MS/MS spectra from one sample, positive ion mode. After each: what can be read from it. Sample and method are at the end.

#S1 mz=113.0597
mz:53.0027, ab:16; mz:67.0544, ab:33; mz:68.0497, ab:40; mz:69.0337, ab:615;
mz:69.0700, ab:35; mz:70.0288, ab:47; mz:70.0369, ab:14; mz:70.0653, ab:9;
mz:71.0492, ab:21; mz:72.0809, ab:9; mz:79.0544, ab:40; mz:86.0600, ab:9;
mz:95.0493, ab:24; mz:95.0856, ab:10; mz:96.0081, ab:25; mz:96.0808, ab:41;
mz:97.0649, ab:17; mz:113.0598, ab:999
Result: Tentatively (Hydroxyethyl)methacrylate, C=C(C)C(=O)OCCO (C6H10O3, [M+H-H2O]+). Confidence 0.67. RT 6.6 min.
Peak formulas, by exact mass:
67.0544 C5H7+ loss of CH2O2
69.0337 C4H5O+ loss of C2H4O
69.0700 C5H9+ loss of CO2
113.0598 precursor
Chance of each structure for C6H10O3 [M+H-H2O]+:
0.67 (Hydroxyethyl)methacrylate, C=C(C)C(=O)OCCO
0.33 not listed

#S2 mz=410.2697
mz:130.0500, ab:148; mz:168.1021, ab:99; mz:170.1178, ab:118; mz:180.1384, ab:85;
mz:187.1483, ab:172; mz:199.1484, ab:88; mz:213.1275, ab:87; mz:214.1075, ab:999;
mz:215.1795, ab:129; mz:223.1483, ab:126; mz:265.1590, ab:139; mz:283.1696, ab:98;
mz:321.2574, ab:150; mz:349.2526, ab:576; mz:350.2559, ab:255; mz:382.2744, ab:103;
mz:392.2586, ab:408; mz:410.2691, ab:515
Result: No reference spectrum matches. No confident formula. Precursor loses H2O to 392.2586, CO to 382.2744. Low-mass fragments fit 170.1178 C9H16NO2+, 130.0500 C5H8NO3+. RT 6.6 min.

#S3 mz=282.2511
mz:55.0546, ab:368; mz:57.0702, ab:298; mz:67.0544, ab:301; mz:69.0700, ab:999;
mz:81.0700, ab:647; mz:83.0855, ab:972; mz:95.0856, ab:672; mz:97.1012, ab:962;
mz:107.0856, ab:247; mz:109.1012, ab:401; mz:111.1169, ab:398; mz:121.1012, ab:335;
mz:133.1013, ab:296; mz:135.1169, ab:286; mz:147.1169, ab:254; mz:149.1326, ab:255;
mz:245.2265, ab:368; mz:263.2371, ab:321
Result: Best ion formula, uncertain: C18H33O2+. What was isolated is the M+1 isotope of that ion. Confidence 0.87. RT 6.6 min.

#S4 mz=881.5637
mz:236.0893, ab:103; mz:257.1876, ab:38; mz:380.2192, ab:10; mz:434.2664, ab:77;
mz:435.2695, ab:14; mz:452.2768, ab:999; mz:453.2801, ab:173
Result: Tentatively Antibiotic PF 1052, CCC(C)C1C(=O)C(=C(O)C2C3C(C)CC(C)CC3C=CC2C2(C)OC2C)C(=O)N1C or a related isomer (C26H39NO4, [2M+Na]+). This ion alone may not settle the call. Confidence 0.58. RT 6.7 min.
Peak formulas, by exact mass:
236.0893 C10H15NNaO4+
434.2664 C26H37NNaO3+
452.2768 C26H39NNaO4+

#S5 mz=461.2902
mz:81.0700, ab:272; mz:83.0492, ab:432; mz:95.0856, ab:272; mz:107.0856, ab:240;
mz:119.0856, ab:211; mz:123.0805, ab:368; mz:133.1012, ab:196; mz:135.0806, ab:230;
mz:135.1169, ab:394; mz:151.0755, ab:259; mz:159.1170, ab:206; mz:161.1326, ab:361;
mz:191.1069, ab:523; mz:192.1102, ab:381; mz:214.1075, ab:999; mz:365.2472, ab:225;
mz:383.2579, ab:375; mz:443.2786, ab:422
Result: The ion is C27H41O6+. A better scan would help confirm this. Confidence 0.96. RT 6.7 min.
Peak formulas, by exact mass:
81.0700 C6H9+
83.0492 C5H7O+
95.0856 C7H11+
107.0856 C8H11+
119.0856 C9H11+
123.0805 C8H11O+
133.1012 C10H13+
135.0806 C9H11O+
135.1169 C10H15+
151.0755 C9H11O2+
159.1170 C12H15+
161.1326 C12H17+
191.1069 C12H15O2+
365.2472 C25H33O2+ loss of C2H8O4
383.2579 C25H35O3+ loss of C2H6O3
443.2786 C27H39O5+ loss of H2O

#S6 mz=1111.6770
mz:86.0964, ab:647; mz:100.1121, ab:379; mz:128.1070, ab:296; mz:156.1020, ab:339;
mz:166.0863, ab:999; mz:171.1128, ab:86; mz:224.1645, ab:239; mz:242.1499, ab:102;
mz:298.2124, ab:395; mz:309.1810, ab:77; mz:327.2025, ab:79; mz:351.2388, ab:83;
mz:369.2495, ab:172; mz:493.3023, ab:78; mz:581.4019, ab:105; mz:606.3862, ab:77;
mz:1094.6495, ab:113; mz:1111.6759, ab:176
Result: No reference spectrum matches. No confident formula. Precursor loses NH3 to 1094.6495. Low-mass fragments fit 171.1128 C8H15N2O2+, 156.1020 C8H14NO2+, 128.1070 C7H14NO+, 100.1121 C6H14N+, 86.0964 C5H12N+. Often a marker: 86.0964 (leucine or isoleucine immonium); isomers are possible. RT 6.7 min.

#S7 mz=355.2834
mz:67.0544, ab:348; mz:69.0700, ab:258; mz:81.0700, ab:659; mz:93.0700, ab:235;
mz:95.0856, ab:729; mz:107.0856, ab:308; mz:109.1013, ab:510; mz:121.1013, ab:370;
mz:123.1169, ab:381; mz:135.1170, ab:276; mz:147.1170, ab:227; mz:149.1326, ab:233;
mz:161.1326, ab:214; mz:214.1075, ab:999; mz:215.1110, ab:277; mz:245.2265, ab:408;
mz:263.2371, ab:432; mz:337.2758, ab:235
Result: The ion is C21H39O4+. Confidence 1.00. RT 6.7 min.
Peak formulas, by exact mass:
67.0544 C5H7+
69.0700 C5H9+
81.0700 C6H9+
93.0700 C7H9+
95.0856 C7H11+
107.0856 C8H11+
109.1013 C8H13+
123.1169 C9H15+
135.1170 C10H15+
147.1170 C11H15+
149.1326 C11H17+
161.1326 C12H17+
245.2265 C18H29+
263.2371 C18H31O+ loss of C3H8O3

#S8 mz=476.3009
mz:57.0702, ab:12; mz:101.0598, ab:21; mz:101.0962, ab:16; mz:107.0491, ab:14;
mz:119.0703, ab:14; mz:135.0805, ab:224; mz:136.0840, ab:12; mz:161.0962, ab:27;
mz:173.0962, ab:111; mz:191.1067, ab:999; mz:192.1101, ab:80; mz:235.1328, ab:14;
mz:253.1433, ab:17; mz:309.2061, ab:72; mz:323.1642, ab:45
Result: [M+NH4]+ of C27H38O6, probably CCCCOCCOCC(O)COc1ccc(C(C)(C)c2ccc(OCC3CO3)cc2)cc1. Confidence 0.78. RT 6.7 min.
Peak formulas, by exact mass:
135.0805 C9H11O+
173.0962 C12H13O+
191.1067 C12H15O2+ from *C(C)(C)c1ccc(OCC2CO2)cc1
309.2061 C18H29O4+ from *C(C)(C)c1ccc(OCC(O)COCCOCCCC)cc1
Chance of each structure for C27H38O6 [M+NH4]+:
0.78 CCCCOCCOCC(O)COc1ccc(C(C)(C)c2ccc(OCC3CO3)cc2)cc1
0.22 not listed

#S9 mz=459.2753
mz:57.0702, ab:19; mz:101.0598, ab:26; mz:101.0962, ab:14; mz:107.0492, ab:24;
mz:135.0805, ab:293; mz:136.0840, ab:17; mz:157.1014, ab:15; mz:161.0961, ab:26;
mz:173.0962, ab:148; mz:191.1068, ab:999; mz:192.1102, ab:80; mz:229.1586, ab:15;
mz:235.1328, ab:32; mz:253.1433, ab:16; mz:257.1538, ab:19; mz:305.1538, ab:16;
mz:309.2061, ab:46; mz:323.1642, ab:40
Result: [M+H]+ of C27H38O6, probably CCCCOCCOCC(O)COc1ccc(C(C)(C)c2ccc(OCC3CO3)cc2)cc1. Likely class: Benzene and substituted derivatives. Confidence 0.71. RT 6.7 min.
Peak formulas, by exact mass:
135.0805 C9H11O+
173.0962 C12H13O+
191.1068 C12H15O2+ from *C(C)(C)c1ccc(OCC2CO2)cc1
309.2061 C18H29O4+ from *C(C)(C)c1ccc(OCC(O)COCCOCCCC)cc1
Chance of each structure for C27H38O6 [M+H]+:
0.71 CCCCOCCOCC(O)COc1ccc(C(C)(C)c2ccc(OCC3CO3)cc2)cc1
0.29 not listed

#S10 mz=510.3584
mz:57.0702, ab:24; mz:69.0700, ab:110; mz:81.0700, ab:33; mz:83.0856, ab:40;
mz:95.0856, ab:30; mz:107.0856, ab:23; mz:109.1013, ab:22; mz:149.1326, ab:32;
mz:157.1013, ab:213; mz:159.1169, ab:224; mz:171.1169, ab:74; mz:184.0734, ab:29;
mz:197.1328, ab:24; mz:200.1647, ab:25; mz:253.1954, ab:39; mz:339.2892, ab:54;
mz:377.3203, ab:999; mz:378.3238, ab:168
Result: Best ion formula, uncertain: C32H48NO4+. Confidence 0.88. RT 6.7 min.
Peak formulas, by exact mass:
69.0700 C5H9+
83.0856 C6H11+
157.1013 C12H13+
159.1169 C12H15+
171.1169 C13H15+
339.2892 C21H39O3+
377.3203 C28H41+

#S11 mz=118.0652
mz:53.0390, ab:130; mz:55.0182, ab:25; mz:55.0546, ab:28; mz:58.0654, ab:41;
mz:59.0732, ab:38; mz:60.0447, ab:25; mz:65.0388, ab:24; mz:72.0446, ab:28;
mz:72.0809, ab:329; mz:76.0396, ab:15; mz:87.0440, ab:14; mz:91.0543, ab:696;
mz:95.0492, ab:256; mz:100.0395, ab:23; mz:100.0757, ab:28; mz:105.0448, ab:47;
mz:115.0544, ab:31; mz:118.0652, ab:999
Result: Best ion formula, uncertain: C8H8N+. Likely class: Benzene and substituted derivatives. Confidence 0.75. RT 6.7 min.
Peak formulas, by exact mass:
53.0390 C4H5+ loss of C4H3N
91.0543 C7H7+ loss of HCN
118.0652 precursor

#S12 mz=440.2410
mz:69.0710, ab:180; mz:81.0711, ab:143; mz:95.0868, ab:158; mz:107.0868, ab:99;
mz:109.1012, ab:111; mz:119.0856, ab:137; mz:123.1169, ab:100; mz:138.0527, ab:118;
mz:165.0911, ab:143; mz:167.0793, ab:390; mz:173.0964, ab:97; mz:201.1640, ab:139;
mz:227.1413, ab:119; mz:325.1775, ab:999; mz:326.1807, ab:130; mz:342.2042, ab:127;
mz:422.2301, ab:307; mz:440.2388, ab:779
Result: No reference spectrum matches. Candidate ion formulas, none certain: C19H39NO8P+ 0.84; C24H35NNaO5+ 0.12. Top candidate: [M+H]+ of C19H38NO8P. Assuming C19H39NO8P+: assigned ions: 422.2301 C19H37NO7P+, 342.2042 C14H33NO6P+, 325.1775 C14H30O6P+, 227.1413 C9H24O4P+, 201.1640 C15H21+, 173.0964 C12H13O+, 165.0911 C10H13O2+, 123.1169 C9H15+, 119.0856 C9H11+, 109.1012 C8H13+. Precursor loses H2O to 422.2301. RT 6.8 min.

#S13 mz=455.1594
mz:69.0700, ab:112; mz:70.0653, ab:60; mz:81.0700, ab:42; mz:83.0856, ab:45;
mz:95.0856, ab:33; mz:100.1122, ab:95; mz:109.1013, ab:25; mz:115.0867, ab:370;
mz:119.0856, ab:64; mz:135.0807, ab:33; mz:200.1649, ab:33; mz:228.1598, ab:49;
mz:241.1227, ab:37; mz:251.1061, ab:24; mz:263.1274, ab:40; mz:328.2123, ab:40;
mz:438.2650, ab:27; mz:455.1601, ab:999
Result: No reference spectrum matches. Candidate ion formulas, none certain: C19H27N4O7S+ 0.19; C27H23N2O5+ 0.08. Low-mass fragments fit 135.0807 C9H11O+, 119.0856 C9H11+, 115.0867 C5H11N2O+, 109.1013 C8H13+, 100.1122 C6H14N+, 95.0856 C7H11+, 83.0856 C6H11+, 81.0700 C6H9+, 70.0653 C4H8N+, 69.0700 C5H9+. Often a marker: 70.0653 (proline immonium); isomers are possible. RT 6.8 min.

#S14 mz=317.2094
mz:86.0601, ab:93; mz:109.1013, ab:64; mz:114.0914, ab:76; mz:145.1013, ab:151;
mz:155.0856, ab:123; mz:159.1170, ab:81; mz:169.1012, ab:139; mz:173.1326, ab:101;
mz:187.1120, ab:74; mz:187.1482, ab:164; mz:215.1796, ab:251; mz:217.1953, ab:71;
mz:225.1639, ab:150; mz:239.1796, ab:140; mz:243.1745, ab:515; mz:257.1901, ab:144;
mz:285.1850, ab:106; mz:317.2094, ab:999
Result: A weak lead: FA 18:3;O, C18H30O3, [M+Na]+. This ion alone may not settle the call. Confidence 0.52. RT 6.8 min.
Peak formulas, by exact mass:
109.1013 C8H13+
145.1013 C11H13+
155.0856 C12H11+
159.1170 C12H15+
169.1012 C13H13+
173.1326 C13H17+
187.1482 C14H19+
215.1796 C16H23+
217.1953 C16H25+
225.1639 C17H21+ loss of CH9NaO3
239.1796 C18H23+ loss of H7NaO3
243.1745 C17H23O+ loss of CH7NaO2
257.1901 C18H25O+ loss of H5NaO2
317.2094 precursor

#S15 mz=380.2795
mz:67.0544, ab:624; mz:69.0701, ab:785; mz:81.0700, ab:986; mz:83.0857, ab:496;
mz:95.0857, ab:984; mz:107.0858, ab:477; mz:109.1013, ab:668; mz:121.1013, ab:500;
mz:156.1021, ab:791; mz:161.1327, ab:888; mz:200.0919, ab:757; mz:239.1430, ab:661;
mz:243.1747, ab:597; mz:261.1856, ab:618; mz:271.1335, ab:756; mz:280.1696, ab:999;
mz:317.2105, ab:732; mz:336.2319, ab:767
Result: The ion is C22H38NO4+. Confidence 1.00. RT 6.9 min.
Peak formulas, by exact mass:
67.0544 C5H7+
69.0701 C5H9+
81.0700 C6H9+
83.0857 C6H11+
95.0857 C7H11+
107.0858 C8H11+
109.1013 C8H13+
156.1021 C8H14NO2+
161.1327 C12H17+
200.0919 C9H14NO4+
261.1856 C17H25O2+
317.2105 C20H29O3+ loss of C2H9NO

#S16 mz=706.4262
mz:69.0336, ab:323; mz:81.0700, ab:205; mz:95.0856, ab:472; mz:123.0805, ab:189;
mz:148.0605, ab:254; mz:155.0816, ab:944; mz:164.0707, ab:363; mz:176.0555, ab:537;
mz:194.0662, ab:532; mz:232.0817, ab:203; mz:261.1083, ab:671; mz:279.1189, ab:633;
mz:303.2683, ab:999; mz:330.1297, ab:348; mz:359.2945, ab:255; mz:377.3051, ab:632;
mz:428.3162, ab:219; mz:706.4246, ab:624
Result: Best ion formula, uncertain: C35H61N3NaO10+. This ion alone may not settle the call. Confidence 0.73. RT 6.9 min.
Peak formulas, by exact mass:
69.0336 C4H5O+
81.0700 C6H9+
95.0856 C7H11+
123.0805 C8H11O+
148.0605 C5H10NO4+
155.0816 C7H11N2O2+
164.0707 C9H10NO2+
176.0555 C6H10NO5+
194.0662 C6H12NO6+
232.0817 C9H14NO6+
261.1083 C10H17N2O6+
279.1189 C10H19N2O7+
303.2683 C21H35O+
330.1297 C13H20N3O7+
359.2945 C24H39O2+
377.3051 C24H41O3+
428.3162 C27H42NO3+
706.4246 precursor

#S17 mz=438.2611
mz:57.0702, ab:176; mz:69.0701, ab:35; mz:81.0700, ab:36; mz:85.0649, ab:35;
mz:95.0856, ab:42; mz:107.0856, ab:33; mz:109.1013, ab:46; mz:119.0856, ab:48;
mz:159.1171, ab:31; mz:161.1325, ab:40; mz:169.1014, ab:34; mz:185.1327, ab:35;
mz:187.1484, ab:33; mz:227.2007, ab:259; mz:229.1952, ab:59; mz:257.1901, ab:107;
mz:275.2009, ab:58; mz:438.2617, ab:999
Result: Likely formula C25H37NO4 ([M+Na]+, ion C25H37NNaO4+). This ion alone may not settle the call. Confidence 0.78. RT 7.0 min.
Peak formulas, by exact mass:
57.0702 C4H9+
69.0701 C5H9+
81.0700 C6H9+
85.0649 C5H9O+
95.0856 C7H11+
107.0856 C8H11+
109.1013 C8H13+
119.0856 C9H11+
159.1171 C12H15+
161.1325 C12H17+
169.1014 C13H13+
185.1327 C14H17+
187.1484 C14H19+
227.2007 C14H27O2+
229.1952 C17H25+
257.1901 C18H25O+
275.2009 C18H27O2+
438.2617 precursor

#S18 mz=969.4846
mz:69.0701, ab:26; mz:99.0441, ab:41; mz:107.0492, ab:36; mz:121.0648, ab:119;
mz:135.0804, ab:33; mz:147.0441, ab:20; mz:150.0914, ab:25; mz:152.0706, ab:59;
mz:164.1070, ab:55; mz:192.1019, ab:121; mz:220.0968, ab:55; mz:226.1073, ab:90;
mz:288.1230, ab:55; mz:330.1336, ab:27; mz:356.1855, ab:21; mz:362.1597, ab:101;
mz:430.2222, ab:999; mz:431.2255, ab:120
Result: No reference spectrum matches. No confident formula. Low-mass fragments fit 164.1070 C10H14NO+, 152.0706 C8H10NO2+, 121.0648 C8H9O+. RT 7.0 min.

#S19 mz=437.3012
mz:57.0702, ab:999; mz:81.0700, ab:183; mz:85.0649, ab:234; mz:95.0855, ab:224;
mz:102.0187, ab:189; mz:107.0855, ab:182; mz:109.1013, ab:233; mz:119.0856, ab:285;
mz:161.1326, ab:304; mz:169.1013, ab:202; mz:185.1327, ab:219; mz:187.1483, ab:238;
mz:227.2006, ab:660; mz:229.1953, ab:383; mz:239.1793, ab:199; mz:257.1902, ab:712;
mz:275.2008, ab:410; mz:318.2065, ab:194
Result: Likely formula C24H37NO5 ([M+NH4]+, ion C24H41N2O5+). Confidence 0.82. RT 7.0 min.
Peak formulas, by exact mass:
57.0702 C4H9+
81.0700 C6H9+
85.0649 C5H9O+
95.0855 C7H11+
102.0187 C3H4NO3+
107.0855 C8H11+
109.1013 C8H13+
119.0856 C9H11+
161.1326 C12H17+
169.1013 C13H13+
185.1327 C14H17+
187.1483 C14H19+
227.2006 C14H27O2+
229.1953 C17H25+
239.1793 C18H23+
257.1902 C18H25O+
275.2008 C18H27O2+
318.2065 C19H28NO3+

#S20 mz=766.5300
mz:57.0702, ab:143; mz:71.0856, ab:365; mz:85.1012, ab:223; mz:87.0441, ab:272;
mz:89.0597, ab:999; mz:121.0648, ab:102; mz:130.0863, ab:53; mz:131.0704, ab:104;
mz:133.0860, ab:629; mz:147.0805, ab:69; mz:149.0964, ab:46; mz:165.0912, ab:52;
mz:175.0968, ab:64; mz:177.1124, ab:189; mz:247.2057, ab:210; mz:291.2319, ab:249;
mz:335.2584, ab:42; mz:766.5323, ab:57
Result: Tentatively CCCCCCCCCc1ccc(OCCOCCOCCOCCOCCOCCOCCOCCOCCOCCOCCOCCO)cc1 or a related isomer (C39H72O13, [M+NH4]+). Confidence 0.52. RT 7.0 min.
Peak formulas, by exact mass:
57.0702 C4H9+
71.0856 C5H11+
85.1012 C6H13+
87.0441 C4H7O2+
89.0597 C4H9O2+
121.0648 C8H9O+
131.0704 C6H11O3+
133.0860 C6H13O3+
147.0805 C10H11O+
149.0964 C10H13O+
165.0912 C10H13O2+
175.0968 C8H15O4+
177.1124 C8H17O4+
247.2057 C17H27O+
291.2319 C19H31O2+
335.2584 C21H35O3+
766.5323 precursor
Chance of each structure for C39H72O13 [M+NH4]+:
0.33 CCCCCCCCCc1ccc(OCCOCCOCCOCCOCCOCCOCCOCCOCCOCCOCCOCCO)cc1
0.04 CCCCCCC(C)(C)c1ccc(OCCOCCOCCOCCOCCOCCOCCOCCOCCOCCOCCOCCO)cc1
0.63 not listed

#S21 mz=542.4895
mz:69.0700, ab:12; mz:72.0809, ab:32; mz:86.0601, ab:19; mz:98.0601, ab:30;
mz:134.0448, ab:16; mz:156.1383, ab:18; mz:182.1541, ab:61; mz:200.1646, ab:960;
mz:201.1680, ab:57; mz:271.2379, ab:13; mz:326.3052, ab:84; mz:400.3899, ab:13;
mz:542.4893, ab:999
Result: Best ion formula, uncertain: C31H64N3O4+. Confidence 0.58. RT 7.0 min.
Peak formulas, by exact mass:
182.1541 C11H20NO+
200.1646 C11H22NO2+
326.3052 C20H40NO2+
542.4893 precursor

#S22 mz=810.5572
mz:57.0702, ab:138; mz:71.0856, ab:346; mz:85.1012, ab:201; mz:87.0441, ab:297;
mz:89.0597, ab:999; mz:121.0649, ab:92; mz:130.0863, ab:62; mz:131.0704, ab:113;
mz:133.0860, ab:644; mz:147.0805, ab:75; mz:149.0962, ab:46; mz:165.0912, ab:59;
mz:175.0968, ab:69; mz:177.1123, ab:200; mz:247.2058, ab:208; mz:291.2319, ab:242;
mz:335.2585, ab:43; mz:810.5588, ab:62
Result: Tentatively CCCCCCCCCc1ccc(OCCOCCOCCOCCOCCOCCOCCOCCOCCOCCOCCOCCOCCO)cc1 or a related isomer (C41H76O14, [M+NH4]+). Confidence 0.52. RT 7.0 min.
Peak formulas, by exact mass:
57.0702 C4H9+
71.0856 C5H11+
85.1012 C6H13+
87.0441 C4H7O2+
89.0597 C4H9O2+
121.0649 C8H9O+
131.0704 C6H11O3+
133.0860 C6H13O3+
147.0805 C10H11O+
149.0962 C10H13O+
165.0912 C10H13O2+
175.0968 C8H15O4+
177.1123 C8H17O4+
247.2058 C17H27O+
291.2319 C19H31O2+
335.2585 C21H35O3+
810.5588 precursor
Chance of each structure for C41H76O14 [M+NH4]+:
0.23 CCCCCCCCCc1ccc(OCCOCCOCCOCCOCCOCCOCCOCCOCCOCCOCCOCCOCCO)cc1
0.05 CCCCCCC(C)(C)c1ccc(OCCOCCOCCOCCOCCOCCOCCOCCOCCOCCOCCOCCOCCO)cc1
0.05 CCC(C)CCC(CC)c1ccc(OCCOCCOCCOCCOCCOCCOCCOCCOCCOCCOCCOCCOCCO)cc1
0.03 CCCCCC(C)(CC)c1ccc(OCCOCCOCCOCCOCCOCCOCCOCCOCCOCCOCCOCCOCCO)cc1
0.64 not listed

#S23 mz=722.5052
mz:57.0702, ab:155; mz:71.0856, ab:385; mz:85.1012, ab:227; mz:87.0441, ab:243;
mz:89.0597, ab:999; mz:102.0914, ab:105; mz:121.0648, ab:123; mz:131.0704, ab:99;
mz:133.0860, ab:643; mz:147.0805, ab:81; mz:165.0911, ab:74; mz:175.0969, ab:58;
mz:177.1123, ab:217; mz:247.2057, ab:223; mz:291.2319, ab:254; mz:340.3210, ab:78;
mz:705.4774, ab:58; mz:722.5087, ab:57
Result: Tentatively CCCCCCCCCc1ccc(OCCOCCOCCOCCOCCOCCOCCOCCOCCOCCOCCO)cc1 or a related isomer (C37H68O12, [M+NH4]+). Likely class: Phenol ethers. Confidence 0.52. RT 7.0 min.
Peak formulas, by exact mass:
57.0702 C4H9+
71.0856 C5H11+
85.1012 C6H13+
87.0441 C4H7O2+
89.0597 C4H9O2+
121.0648 C8H9O+
131.0704 C6H11O3+
133.0860 C6H13O3+
147.0805 C10H11O+
165.0911 C10H13O2+
175.0969 C8H15O4+
177.1123 C8H17O4+
247.2057 C17H27O+
291.2319 C19H31O2+
340.3210 C21H42NO2+
705.4774 C37H69O12+ loss of NH3
722.5087 precursor
Chance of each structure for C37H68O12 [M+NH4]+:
0.37 CCCCCCCCCc1ccc(OCCOCCOCCOCCOCCOCCOCCOCCOCCOCCOCCO)cc1
0.11 CCCCCCC(C)(C)c1ccc(OCCOCCOCCOCCOCCOCCOCCOCCOCCOCCOCCO)cc1
0.06 CCC(C)CCC(CC)c1ccc(OCCOCCOCCOCCOCCOCCOCCOCCOCCOCCOCCO)cc1
0.46 not listed

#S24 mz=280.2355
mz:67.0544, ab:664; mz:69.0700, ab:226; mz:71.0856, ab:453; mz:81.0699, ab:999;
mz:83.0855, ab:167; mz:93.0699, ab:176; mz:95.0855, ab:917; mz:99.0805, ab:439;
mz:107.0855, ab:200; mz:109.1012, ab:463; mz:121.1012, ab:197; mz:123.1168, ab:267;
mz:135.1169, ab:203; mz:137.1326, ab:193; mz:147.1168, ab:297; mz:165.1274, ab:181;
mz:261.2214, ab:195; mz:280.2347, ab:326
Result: Best ion formula, uncertain: C18H31O2+. What was isolated is the M+1 isotope of that ion. Confidence 0.88. RT 7.0 min.

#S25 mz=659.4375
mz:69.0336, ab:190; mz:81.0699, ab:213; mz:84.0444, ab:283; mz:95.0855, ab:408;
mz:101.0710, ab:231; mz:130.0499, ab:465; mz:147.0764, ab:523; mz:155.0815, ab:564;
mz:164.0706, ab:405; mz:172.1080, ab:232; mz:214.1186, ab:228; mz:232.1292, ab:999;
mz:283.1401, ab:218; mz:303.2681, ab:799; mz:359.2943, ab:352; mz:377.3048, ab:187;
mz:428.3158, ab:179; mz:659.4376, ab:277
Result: Tentatively Fusaristatin A, C=C1NC(=O)C(C)C(CCC(C)C(=O)C=CC(C)=CCCC(C)CCCCCC)OC(=O)C(CCC(N)=O)NC(=O)C(C)CNC1=O or a related isomer (C36H58N4O7, [M+H]+). Confidence 0.69. RT 7.0 min.
Peak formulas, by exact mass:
69.0336 C4H5O+
81.0699 C6H9+
84.0444 C4H6NO+
95.0855 C7H11+
101.0710 C4H9N2O+
130.0499 C5H8NO3+
147.0764 C5H11N2O3+
155.0815 C7H11N2O2+
164.0706 C9H10NO2+
172.1080 C7H14N3O2+
214.1186 C9H16N3O3+
232.1292 C9H18N3O4+
283.1401 C12H19N4O4+
303.2681 C21H35O+
359.2943 C24H39O2+
377.3048 C24H41O3+
428.3158 C27H42NO3+
659.4376 precursor
Chance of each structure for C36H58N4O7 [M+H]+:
0.69 Fusaristatin A, C=C1NC(=O)C(C)C(CCC(C)C(=O)C=CC(C)=CCCC(C)CCCCCC)OC(=O)C(CCC(N)=O)NC(=O)C(C)CNC1=O
0.31 not listed

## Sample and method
Organism: Alternaria
Instrument: Q Exactive
This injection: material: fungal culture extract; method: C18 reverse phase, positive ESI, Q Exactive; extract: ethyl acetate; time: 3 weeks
Project: Chemical and Genetic Fungal Diversity
Tags: LCMS, ALTERNARIA
